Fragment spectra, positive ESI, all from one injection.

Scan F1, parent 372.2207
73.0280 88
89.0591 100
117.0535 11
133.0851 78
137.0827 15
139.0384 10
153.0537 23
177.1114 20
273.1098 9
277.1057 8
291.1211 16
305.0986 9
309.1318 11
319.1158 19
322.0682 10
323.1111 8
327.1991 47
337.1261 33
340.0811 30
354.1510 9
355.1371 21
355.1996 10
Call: Tentatively O=C(O)CCOCCOCCOCCOCCOCCOCCO (C15H30O9, [M+NH4]+). Observed at 3.8 min.
Fragment ions: 73.0280 C3H5O2+; 89.0591 C4H9O2+; 117.0535 C5H9O3+; 133.0851 C6H13O3+; 139.0384 C7H7O3+; 153.0537 C8H9O3+; 177.1114 C8H17O4+; 327.1991 C14H31O8+
Possible structures for C15H30O9 [M+NH4]+ (probability): O=C(O)CCOCCOCCOCCOCCOCCOCCO: 70%; other: 30%

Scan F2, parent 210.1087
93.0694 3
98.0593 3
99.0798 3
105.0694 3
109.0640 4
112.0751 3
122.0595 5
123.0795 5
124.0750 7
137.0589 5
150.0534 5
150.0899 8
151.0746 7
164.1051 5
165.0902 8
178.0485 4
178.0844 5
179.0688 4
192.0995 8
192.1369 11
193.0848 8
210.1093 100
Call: Tentative composition C9H17NNaO3+. Another ion of the same compound would help confirm this. Observed at 3.8 min.

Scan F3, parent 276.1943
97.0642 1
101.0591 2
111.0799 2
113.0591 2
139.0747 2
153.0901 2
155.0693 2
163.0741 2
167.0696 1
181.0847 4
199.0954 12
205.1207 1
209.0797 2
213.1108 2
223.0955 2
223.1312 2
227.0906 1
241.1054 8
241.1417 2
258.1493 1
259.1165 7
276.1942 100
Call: Tentative composition C17H26NO2+. The call may need more than this one scan. Observed at 3.8 min.

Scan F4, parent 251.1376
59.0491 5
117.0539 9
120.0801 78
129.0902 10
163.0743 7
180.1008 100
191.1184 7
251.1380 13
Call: Tentatively COC(=O)C(Cc1ccccc1)NC(=O)C(C)N or a related isomer (C13H18N2O3, [M+H]+). Likely class: Carboxylic acids and derivatives. Observed at 3.8 min.
Fragment ions: 59.0491 C3H7O+; 117.0539 C5H9O3+; 120.0801 C8H10N+; 129.0902 C7H13O2+; 163.0743 C10H11O2+; 180.1008 C10H14NO2+; 251.1380 C13H19N2O3+ precursor
Possible structures for C13H18N2O3 [M+H]+ (probability): COC(=O)C(Cc1ccccc1)NC(=O)C(C)N: 50%; other: 50%

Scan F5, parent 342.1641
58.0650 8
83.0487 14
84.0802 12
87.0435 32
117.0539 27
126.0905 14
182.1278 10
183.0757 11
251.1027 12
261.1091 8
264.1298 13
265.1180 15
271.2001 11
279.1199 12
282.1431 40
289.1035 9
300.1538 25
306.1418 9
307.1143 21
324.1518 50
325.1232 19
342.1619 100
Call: Precursor loses C2H2O to 300.1538, C2H4O2 to 282.1431. Small ions: 126.0905 C7H12NO+, 117.0539 C5H9O3+, 87.0435 C4H7O2+, 84.0802 C5H10N+, 83.0487 C5H7O+, 58.0650 C3H8N+. Formula: undetermined. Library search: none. Observed at 3.9 min.

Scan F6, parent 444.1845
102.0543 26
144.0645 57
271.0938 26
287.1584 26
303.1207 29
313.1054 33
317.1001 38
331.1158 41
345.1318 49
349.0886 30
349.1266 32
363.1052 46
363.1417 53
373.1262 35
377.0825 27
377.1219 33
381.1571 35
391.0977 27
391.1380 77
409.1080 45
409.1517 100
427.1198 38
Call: Composition C20H30NO10+; not identified further. Observed at 3.9 min.
Fragment ions: 303.1207 C17H19O5+; 313.1054 C18H17O5+; 317.1001 C17H17O6+; 331.1158 C18H19O6+; 345.1318 C19H21O6+; 349.1266 C18H21O7+; 363.1052 C18H19O8+; 363.1417 C19H23O7+; 373.1262 C20H21O7+; 377.1219 C19H21O8+

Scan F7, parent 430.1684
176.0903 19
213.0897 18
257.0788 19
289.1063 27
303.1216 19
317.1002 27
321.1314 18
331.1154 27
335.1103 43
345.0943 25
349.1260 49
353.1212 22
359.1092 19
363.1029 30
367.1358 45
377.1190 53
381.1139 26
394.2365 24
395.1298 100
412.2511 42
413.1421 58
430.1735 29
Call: Likely formula C19H24O10 ([M+NH4]+, ion C19H28NO10+). Observed at 3.9 min.
Fragment ions: 176.0903 C7H14NO4+; 213.0897 C14H13O2+; 289.1063 C16H17O5+; 303.1216 C17H19O5+; 317.1002 C17H17O6+; 321.1314 C17H21O6+; 331.1154 C18H19O6+; 335.1103 C17H19O7+; 345.0943 C18H17O7+; 349.1260 C18H21O7+; 353.1212 C17H21O8+; 367.1358 C18H23O8+; 413.1421 C19H25O10+

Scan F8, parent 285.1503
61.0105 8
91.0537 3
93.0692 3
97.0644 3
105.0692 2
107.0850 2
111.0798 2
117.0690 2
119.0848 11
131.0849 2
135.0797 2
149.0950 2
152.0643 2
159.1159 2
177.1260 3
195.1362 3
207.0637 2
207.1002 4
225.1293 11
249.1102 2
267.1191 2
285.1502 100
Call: Tentative composition C15H25O3S+. Observed at 3.9 min.
Fragment ions: 61.0105 C2H5S+; 91.0537 C7H7+; 93.0692 C7H9+; 97.0644 C6H9O+; 105.0692 C8H9+; 107.0850 C8H11+; 111.0798 C7H11O+; 117.0690 C9H9+; 119.0848 C9H11+; 131.0849 C10H11+; 135.0797 C9H11O+; 149.0950 C10H13O+; 152.0643 C9H12S+•; 159.1159 C12H15+; 177.1260 C12H17O+; 195.1362 C12H19O2+; 207.1002 C12H15O3+; 225.1293 C13H21OS+; 285.1502 C15H25O3S+ precursor

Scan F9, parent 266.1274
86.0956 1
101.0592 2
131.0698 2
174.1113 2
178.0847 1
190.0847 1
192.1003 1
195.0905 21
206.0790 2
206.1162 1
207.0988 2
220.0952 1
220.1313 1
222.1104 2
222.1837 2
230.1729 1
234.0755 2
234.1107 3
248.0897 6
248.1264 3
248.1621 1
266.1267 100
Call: Tentative composition C16H16N3O+. Another ion of the same compound would help confirm this. Observed at 3.9 min.
Fragment ions: 195.0905 C13H11N2+; 266.1267 C16H16N3O+ precursor

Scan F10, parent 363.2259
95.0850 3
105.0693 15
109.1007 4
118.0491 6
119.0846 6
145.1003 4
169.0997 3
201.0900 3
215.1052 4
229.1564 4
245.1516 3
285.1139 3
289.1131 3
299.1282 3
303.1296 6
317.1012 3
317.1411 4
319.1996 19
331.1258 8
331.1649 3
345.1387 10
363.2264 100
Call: Tentative composition C20H31N2O4+. This scan alone may not settle the call. Observed at 3.9 min.
Fragment ions: 95.0850 C7H11+; 105.0693 C8H9+; 109.1007 C8H13+; 118.0491 C4H8NO3+; 119.0846 C9H11+; 145.1003 C11H13+; 169.0997 C13H13+; 201.0900 C13H13O2+; 215.1052 C14H15O2+; 229.1564 C16H21O+; 245.1516 C16H21O2+; 319.1996 C18H27N2O3+; 363.2264 C20H31N2O4+ precursor

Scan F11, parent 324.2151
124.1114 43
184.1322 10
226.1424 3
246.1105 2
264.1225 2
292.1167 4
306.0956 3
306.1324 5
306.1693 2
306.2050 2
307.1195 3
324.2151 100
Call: Likely formula C18H29NO4 ([M+H]+, ion C18H30NO4+). Observed at 3.9 min.
Fragment ions: 124.1114 C8H14N+; 184.1322 C10H18NO2+; 226.1424 C12H20NO3+; 306.2050 C18H28NO3+; 324.2151 C18H30NO4+ precursor

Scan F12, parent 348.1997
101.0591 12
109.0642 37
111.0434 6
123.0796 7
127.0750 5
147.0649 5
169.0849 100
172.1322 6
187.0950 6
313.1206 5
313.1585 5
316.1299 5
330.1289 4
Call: Tentative formulas, best first: C16H30NO7+ (score 0.75, explains 70%). Assuming C16H30NO7+: main product ions: 187.0950 C9H15O4+, 172.1322 C9H18NO2+, 169.0849 C9H13O3+, 147.0649 C6H11O4+, 127.0750 C7H11O2+, 123.0796 C8H11O+, 111.0434 C6H7O2+, 109.0642 C7H9O+, 101.0591 C5H9O2+. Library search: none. Observed at 3.9 min.

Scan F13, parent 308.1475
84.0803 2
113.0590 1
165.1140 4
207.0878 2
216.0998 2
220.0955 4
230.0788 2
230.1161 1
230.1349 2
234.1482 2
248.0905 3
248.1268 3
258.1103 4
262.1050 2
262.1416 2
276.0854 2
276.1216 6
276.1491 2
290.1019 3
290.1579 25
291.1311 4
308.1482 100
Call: Composition C16H22NO5+; not identified further. Observed at 3.9 min.

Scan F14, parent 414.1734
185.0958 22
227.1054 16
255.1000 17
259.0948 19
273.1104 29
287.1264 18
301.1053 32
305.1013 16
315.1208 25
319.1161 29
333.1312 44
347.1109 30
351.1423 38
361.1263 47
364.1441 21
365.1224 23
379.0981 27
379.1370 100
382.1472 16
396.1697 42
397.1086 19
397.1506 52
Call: Precursor loses CH4O to 382.1472, H2O + NH3 to 379.1370. Formula: undetermined. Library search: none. Observed at 3.9 min.

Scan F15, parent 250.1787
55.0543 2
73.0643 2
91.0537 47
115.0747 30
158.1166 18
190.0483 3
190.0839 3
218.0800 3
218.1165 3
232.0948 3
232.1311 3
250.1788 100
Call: Likely formula C15H24NO2 ([M]+, ion C15H24NO2+). Observed at 3.9 min.
Fragment ions: 55.0543 C4H7+; 73.0643 C4H9O+; 91.0537 C7H7+; 115.0747 C6H11O2+; 158.1166 C8H16NO2+; 250.1788 C15H24NO2+ precursor
Possible structures for C15H24NO2 [M]+ (probability): COC(=O)CCCC[N+](C)(C)Cc1ccccc1 (in silico): 8%; C[N+](C)(CCCCCC(=O)O)Cc1ccccc1 (in silico): 3%; benzyl-dimethyl-(3-propanoyloxypropyl)azanium, CCC(=O)OCCC[N+](C)(C)Cc1ccccc1: 3%; other: 86%

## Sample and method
Source given for the study: environmental samples
Study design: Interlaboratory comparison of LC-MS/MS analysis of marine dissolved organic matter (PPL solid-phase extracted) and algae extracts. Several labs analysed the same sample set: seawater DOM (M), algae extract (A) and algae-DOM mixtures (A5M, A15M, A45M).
Sample metadata: method: laboratory 30; material: algae extract 15% in marine DOM; extract: PPL solid-phase extraction
Study: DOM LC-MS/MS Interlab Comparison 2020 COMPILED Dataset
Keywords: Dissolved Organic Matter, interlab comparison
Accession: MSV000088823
